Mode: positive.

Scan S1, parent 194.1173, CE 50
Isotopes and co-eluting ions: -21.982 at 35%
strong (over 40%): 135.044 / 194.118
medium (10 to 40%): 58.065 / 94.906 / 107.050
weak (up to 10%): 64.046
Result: Mass differences fit C3H9N to 135.044. Observed at 6.8 min.

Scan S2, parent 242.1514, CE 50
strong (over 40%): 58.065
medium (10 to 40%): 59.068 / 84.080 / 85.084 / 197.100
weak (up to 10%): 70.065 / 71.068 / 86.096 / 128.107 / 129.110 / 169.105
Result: No confident match or formula. The spectrum may be mixed. Observed at 6.8 min.

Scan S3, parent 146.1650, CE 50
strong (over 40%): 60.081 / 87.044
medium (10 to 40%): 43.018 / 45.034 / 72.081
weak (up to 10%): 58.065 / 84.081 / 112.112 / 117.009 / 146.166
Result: Composition C7H20N3+; not identified further. The spectrum may be mixed. Observed at 6.8 min.

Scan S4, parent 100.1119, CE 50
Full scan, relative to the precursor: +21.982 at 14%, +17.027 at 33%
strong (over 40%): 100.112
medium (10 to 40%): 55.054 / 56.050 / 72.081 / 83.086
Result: Tentatively Cyclohexylamine, NC1CCCCC1 (C6H13N, [M+H]+). Likely class: Organonitrogen compounds. Estimated probability 0.59. Observed at 6.8 min.
Peak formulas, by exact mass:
55.054 C4H7+ loss of C2H7N
56.050 C3H6N+ loss of C3H8
72.081 C4H10N+ loss of C2H4
83.086 C6H11+ loss of NH3
100.112 precursor
Ranked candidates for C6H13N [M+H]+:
Cyclohexylamine, NC1CCCCC1 0.59
something else 0.41

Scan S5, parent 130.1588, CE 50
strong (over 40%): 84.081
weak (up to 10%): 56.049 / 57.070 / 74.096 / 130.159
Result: Best ion formula, uncertain: C8H20N+. Much of the strong signal is not assigned to this ion. The spectrum may be mixed. Observed at 6.8 min.

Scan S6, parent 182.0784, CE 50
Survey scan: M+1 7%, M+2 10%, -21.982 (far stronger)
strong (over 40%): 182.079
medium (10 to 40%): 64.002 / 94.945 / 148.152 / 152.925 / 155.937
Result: Composition C7H13NNaO3+; not identified further. A better scan would help confirm this. Observed at 6.8 min.

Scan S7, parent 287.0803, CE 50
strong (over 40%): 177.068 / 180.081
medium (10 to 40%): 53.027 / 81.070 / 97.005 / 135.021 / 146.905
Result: Likely formula C9H20O6P2 ([M+H]+, ion C9H21O6P2+). Estimated probability 0.71. Observed at 6.8 min.
Peak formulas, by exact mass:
81.070 C6H9+
97.005 CH6O3P+
135.021 C4H8O3P+
177.068 C7H14O3P+
Ranked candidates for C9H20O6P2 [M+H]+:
CCC1(COP(C)(=O)OC)COP(C)(=O)OC1 0.39
something else 0.61

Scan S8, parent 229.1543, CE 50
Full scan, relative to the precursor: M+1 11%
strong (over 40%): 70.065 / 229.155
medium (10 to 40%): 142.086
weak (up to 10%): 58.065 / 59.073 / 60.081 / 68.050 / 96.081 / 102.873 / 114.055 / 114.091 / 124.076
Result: Tentatively Tmap, CC(C(=O)N1CCCC1C(=O)[O-])[N+](C)(C)C (C11H21N2O3, [M]+). Likely class: Carboxylic acids and derivatives. Estimated probability 0.70. Observed at 6.8 min.
Peak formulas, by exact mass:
58.065 C3H8N+
60.081 C3H10N+
70.065 C4H8N+
96.081 C6H10N+
114.055 C5H8NO2+
124.076 C7H10NO+
142.086 C7H12NO2+ loss of C4H9NO
229.155 precursor
Ranked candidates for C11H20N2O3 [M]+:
Tmap, CC(C(=O)N1CCCC1C(=O)[O-])[N+](C)(C)C 0.70
something else 0.30

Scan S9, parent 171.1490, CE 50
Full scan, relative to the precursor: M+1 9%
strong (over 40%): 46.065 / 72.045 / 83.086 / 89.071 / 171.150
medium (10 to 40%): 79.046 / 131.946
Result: [M+H]+ of C9H18N2O, probably 3-Cyclohexyl-1,1-dimethylurea, CN(C)C(=O)NC1CCCCC1. Estimated probability 0.90. Observed at 6.8 min.
Peak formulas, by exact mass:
46.065 C2H8N+
72.045 C3H6NO+ loss of C6H13N
83.086 C6H11+ from *C1CCCCC1
89.071 C3H9N2O+ loss of C6H10
171.150 precursor
Ranked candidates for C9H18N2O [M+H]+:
3-Cyclohexyl-1,1-dimethylurea, CN(C)C(=O)NC1CCCCC1 0.90
something else 0.10

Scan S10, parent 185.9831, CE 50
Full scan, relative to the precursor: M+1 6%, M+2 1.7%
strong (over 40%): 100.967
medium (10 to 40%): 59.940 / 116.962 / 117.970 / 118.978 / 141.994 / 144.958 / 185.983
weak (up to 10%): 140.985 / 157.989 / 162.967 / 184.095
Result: Reads as inorganic or metal-containing ion. Estimated probability 0.80. Observed at 6.8 min.

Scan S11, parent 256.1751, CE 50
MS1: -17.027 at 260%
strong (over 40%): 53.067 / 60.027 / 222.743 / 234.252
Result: Composition C10H26NO6+; not identified further. This ion alone may not settle the call. Much of the strong signal is not assigned to this ion. Observed at 6.8 min.

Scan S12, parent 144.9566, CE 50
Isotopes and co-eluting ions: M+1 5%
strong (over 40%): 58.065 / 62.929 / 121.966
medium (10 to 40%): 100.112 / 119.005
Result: Reads as inorganic or metal-containing ion. Estimated probability 0.80. Observed at 6.8 min.

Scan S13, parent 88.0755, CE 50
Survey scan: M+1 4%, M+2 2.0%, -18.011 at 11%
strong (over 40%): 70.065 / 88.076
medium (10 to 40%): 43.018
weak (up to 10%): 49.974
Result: Likely formula C4H9NO ([M+H]+, ion C4H10NO+). Estimated probability 0.84. Observed at 6.8 min.
Peak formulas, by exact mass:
43.018 C2H3O+ loss of C2H7N
70.065 C4H8N+ loss of H2O
88.076 precursor

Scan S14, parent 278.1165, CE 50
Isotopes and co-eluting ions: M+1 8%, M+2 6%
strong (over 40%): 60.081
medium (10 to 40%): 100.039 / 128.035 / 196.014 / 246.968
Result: Best ion formula, uncertain: C10H20N3O4S+. A better scan would help confirm this. Estimated probability 0.75. Observed at 6.8 min.
Peak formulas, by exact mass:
60.081 C3H10N+
100.039 C4H6NO2+

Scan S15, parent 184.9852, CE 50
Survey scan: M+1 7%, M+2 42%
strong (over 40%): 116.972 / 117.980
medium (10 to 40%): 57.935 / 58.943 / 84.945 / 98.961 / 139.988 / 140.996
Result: Reads as inorganic or metal-containing ion. Estimated probability 0.80. Observed at 6.8 min.

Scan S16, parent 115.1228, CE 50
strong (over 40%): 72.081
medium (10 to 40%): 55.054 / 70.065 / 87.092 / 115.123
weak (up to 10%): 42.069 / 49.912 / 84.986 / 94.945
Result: Likely formula C6H14N2 ([M+H]+, ion C6H15N2+). Estimated probability 0.72. Observed at 6.8 min.
Peak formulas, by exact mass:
55.054 C4H7+ loss of C2H8N2
70.065 C4H8N+ loss of C2H7N
72.081 C4H10N+ loss of C2H5N
87.092 C4H11N2+ loss of C2H4
115.123 precursor
Ranked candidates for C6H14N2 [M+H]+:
2,4,5-trimethylimidazolidine, CC1NC(C)C(C)N1 0.05
2-methyl-1,3-diazepane, CC1NCCCCN1 0.04
N'-ethenylbutane-1,4-diamine, C=CNCCCCN 0.04
2-(aziridin-1-yl)-2-methylpropan-1-amine, CC(C)(CN)N1CC1 0.03
something else 0.84

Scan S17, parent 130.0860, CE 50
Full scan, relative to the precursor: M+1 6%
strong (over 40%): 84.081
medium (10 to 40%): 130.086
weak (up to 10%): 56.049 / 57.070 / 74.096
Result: Likely formula C6H11NO2 ([M+H]+, ion C6H12NO2+). Estimated probability 0.84. Observed at 6.8 min.
Peak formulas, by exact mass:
57.070 C4H9+ loss of C2H3NO2
84.081 C5H10N+ loss of CH2O2
130.086 precursor
Ranked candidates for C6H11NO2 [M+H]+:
Pipecolic acid, O=C(O)C1CCCCN1 0.34
something else 0.66

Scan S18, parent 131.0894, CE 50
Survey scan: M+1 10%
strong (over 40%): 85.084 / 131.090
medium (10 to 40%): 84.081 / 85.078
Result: Composition C6H12NO2+; not identified further. The selected precursor is its M+1 isotope peak. Observed at 6.8 min.

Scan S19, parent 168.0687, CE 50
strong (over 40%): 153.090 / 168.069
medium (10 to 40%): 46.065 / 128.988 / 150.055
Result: Best ion formula, uncertain: C5H14NO3S+. A better scan would help confirm this. The spectrum may be mixed. Observed at 6.8 min.

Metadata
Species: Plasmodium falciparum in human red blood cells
Instrument: Thermo Orbitrap Exploris 240
Time: 8 h
Material: red blood cells
Dose: 41 µM
Strain: PfD7-GFP
Health: infected
This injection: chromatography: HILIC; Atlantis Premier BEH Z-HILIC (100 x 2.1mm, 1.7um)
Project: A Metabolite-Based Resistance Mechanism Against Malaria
